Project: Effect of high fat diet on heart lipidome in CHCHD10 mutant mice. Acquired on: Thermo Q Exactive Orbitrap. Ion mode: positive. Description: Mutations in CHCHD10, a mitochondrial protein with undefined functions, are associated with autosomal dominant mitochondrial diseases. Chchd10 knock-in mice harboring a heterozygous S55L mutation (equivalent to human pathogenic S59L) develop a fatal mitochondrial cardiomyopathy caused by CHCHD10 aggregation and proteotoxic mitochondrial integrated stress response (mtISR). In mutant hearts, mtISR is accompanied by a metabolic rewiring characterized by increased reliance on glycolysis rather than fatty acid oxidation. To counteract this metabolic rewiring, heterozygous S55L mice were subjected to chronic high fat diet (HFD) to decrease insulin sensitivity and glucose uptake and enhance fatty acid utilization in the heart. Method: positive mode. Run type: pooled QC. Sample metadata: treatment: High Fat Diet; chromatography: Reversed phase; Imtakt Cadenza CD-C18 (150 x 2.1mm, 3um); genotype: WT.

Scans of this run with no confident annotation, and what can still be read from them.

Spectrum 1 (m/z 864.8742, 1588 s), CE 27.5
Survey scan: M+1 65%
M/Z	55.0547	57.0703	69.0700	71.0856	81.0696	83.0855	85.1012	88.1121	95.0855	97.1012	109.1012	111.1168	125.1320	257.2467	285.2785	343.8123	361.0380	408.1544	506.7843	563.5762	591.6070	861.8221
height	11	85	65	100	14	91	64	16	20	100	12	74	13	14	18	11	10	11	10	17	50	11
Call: Small ions: 125.1320 C9H17+, 111.1168 C8H15+, 109.1012 C8H13+, 97.1012 C7H13+, 95.0855 C7H11+, 88.1121 C5H14N+, 85.1012 C6H13+, 83.0855 C6H11+, 81.0696 C6H9+, 71.0856 C5H11+, 69.0700 C5H9+, 57.0703 C4H9+, 55.0547 C4H7+. No formula scored well. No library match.

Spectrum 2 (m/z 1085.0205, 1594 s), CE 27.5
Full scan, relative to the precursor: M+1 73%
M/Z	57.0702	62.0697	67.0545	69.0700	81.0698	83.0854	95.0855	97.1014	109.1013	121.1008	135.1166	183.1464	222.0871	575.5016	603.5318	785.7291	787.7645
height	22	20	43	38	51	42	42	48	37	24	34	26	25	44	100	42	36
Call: Small ions: 135.1166 C10H15+, 121.1008 C9H13+, 109.1013 C8H13+, 97.1014 C7H13+, 95.0855 C7H11+, 83.0854 C6H11+, 81.0698 C6H9+, 69.0700 C5H9+, 67.0545 C5H7+, 57.0702 C4H9+. No formula scored well. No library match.

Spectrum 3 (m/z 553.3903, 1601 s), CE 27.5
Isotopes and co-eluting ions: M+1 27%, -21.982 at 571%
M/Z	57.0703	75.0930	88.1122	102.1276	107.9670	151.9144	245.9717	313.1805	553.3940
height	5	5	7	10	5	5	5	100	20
assignment	C4H9+	-	-	-	-	-	-	C15H30NaO3S+	precursor
Call: [M+Na]+ of C30H58O5S; a weak lead is CCCCCCCCCCCCOC(=O)CCSCCC(=O)OCCCCCCC(O)CCCCC or something close to it. Another ion of the same compound would help confirm this. (p = 0.54)

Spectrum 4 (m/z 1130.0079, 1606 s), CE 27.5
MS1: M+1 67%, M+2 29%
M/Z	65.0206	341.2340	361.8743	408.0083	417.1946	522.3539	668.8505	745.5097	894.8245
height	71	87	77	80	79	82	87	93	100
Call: Ion formula probably C73H134NaO6+. Another ion of the same compound would help confirm this. Much of the strong signal is not assigned to this ion.

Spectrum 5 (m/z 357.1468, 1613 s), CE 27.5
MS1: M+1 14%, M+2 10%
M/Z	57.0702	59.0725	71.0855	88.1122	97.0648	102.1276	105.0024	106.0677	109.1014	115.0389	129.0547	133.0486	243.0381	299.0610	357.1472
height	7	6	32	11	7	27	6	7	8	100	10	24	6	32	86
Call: Small ions: 129.0547 C6H9O3+, 115.0389 C5H7O3+, 109.1014 C8H13+, 102.1276 C6H16N+, 97.0648 C6H9O+, 88.1122 C5H14N+, 71.0855 C5H11+, 57.0702 C4H9+. No formula scored well. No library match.

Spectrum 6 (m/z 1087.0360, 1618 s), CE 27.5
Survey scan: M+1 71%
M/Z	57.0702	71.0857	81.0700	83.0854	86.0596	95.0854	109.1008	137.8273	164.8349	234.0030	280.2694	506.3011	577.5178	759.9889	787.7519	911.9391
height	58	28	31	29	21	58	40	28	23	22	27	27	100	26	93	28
assignment	C4H9+	C5H11+	C6H9+	C6H11+	-	C7H11+	C8H13+	-	-	-	-	-	-	-	C52H99O4+	-
Call: Ion formula C70H136NO6+; adduct and structure open. Likely class: Glycerolipids. (p = 0.94)

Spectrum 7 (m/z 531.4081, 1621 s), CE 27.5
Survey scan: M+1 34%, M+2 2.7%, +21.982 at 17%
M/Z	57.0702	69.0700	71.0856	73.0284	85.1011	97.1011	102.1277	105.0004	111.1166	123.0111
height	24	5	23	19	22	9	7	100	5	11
assignment	C4H9+	C5H9+	C5H11+	C3H5O2+	C6H13+	C7H13+	-	C3H5O2S+	C8H15+	C3H7O3S+
Call: Likely CCCCCCCCCCCCOC(=O)CCSCCC(=O)OCCCCCCC(O)CCCCC or a close isomer (C30H58O5S, [M+H]+). Likely class: Carboxylic acids and derivatives. (p = 0.86).
Ranked candidates for C30H58O5S [M+H]+: Didodecyl 3,3'-sulphinylbispropionate, CCCCCCCCCCCCOC(=O)CC[S+]([O-])CCC(=O)OCCCCCCCCCCCC: 0.30 | CCCCCCCCCCCCOC(=O)CCSCCC(=O)OCCCCCCC(O)CCCCC: 0.05 | CCCCCCCCCCCCOC(=O)CCSCC(O)C(=O)OCCCCCCCCCCCC: 0.04 | CC(C)CCCCCCCCCOC(=O)CC[S+]([O-])CCC(=O)OCCCCCCCCCC(C)C (in silico): 0.03 | CCCCCCCCCCCCOC(=O)CCSCCC(=O)OCCCCCCCCCCCCO (in silico): 0.03 | not listed: 0.55

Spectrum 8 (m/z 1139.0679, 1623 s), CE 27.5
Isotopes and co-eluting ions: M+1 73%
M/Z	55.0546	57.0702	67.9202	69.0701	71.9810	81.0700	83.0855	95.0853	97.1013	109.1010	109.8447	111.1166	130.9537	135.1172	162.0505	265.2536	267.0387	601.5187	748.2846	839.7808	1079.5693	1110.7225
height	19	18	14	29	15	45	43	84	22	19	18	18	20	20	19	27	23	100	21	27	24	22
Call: Small ions: 135.1172 C10H15+, 111.1166 C8H15+, 109.1010 C8H13+, 97.1013 C7H13+, 95.0853 C7H11+, 83.0855 C6H11+, 81.0700 C6H9+, 69.0701 C5H9+, 57.0702 C4H9+, 55.0546 C4H7+. No formula scored well. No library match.

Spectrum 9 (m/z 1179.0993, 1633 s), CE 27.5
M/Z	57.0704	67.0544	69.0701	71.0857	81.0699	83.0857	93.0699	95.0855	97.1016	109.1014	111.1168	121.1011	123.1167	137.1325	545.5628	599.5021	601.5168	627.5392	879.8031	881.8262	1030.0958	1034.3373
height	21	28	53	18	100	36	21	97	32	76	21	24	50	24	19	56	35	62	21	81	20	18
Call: Small ions: 137.1325 C10H17+, 123.1167 C9H15+, 121.1011 C9H13+, 111.1168 C8H15+, 109.1014 C8H13+, 97.1016 C7H13+, 95.0855 C7H11+, 93.0699 C7H9+, 83.0857 C6H11+, 81.0699 C6H9+, 71.0857 C5H11+, 69.0701 C5H9+, 67.0544 C5H7+, 57.0704 C4H9+. No formula scored well. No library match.

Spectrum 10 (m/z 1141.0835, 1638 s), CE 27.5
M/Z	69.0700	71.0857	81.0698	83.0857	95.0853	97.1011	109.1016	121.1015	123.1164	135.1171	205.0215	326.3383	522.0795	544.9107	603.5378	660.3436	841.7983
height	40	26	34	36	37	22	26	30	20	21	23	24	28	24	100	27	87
assignment	C5H9+	C5H11+	C6H9+	C6H11+	C7H11+	C7H13+	C8H13+	C9H13+	C9H15+	C10H15+	-	-	-	-	-	-	C56H105O4+
Call: Ion formula probably C74H142NO6+. (p = 0.72)

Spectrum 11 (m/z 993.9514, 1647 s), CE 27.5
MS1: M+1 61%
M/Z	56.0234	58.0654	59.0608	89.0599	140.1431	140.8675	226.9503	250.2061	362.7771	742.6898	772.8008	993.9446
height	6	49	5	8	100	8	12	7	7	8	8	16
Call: Small ions: 140.1431 C9H18N+, 89.0599 C4H9O2+, 59.0608 C2H7N2+, 58.0654 C3H8N+. No formula scored well. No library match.

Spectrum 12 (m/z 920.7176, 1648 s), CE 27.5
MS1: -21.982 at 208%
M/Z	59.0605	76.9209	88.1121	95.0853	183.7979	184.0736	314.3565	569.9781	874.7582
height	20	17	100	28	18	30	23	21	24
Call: Small ions: 95.0853 C7H11+, 88.1121 C5H14N+, 59.0605 C2H7N2+. No formula scored well. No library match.

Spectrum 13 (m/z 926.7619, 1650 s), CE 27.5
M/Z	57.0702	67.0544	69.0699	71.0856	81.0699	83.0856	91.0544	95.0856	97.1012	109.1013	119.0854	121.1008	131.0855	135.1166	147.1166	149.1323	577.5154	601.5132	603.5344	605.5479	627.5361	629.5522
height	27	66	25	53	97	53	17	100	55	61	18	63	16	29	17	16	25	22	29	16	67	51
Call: Small ions: 149.1323 C11H17+, 147.1166 C11H15+, 135.1166 C10H15+, 131.0855 C10H11+, 121.1008 C9H13+, 119.0854 C9H11+, 109.1013 C8H13+, 97.1012 C7H13+, 95.0856 C7H11+, 91.0544 C7H7+, 83.0856 C6H11+, 81.0699 C6H9+, 71.0856 C5H11+, 69.0699 C5H9+, 67.0544 C5H7+, 57.0702 C4H9+. No formula scored well. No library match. The spectrum may be mixed.

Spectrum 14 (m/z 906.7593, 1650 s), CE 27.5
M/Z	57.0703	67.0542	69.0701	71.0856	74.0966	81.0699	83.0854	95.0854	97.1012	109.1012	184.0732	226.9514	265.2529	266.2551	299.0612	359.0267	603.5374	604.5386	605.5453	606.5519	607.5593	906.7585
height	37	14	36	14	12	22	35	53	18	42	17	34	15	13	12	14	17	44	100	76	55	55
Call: Small ions: 109.1012 C8H13+, 97.1012 C7H13+, 95.0854 C7H11+, 83.0854 C6H11+, 81.0699 C6H9+, 74.0966 C4H12N+, 71.0856 C5H11+, 69.0701 C5H9+, 67.0542 C5H7+, 57.0703 C4H9+. No formula scored well. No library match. The spectrum may be mixed.

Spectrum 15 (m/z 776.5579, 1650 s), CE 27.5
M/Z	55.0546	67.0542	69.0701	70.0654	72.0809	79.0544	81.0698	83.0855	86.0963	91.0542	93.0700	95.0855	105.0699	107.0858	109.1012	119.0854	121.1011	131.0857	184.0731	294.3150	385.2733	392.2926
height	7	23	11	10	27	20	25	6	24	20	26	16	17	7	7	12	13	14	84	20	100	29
assignment	C4H7+	C5H7+	C5H9+	C4H8N+	C4H10N+	C6H7+	C6H9+	C6H11+	C5H12N+	C7H7+	C7H9+	C7H11+	C8H9+	C8H11+	C8H13+	C9H11+	C9H13+	C10H11+	-	C20H40N+	C25H37O3+	C20H43NO4P+
Call: Ion formula probably C45H79NO7P+. Likely class: Glycerophospholipids. (p = 0.85) The spectrum may be mixed.
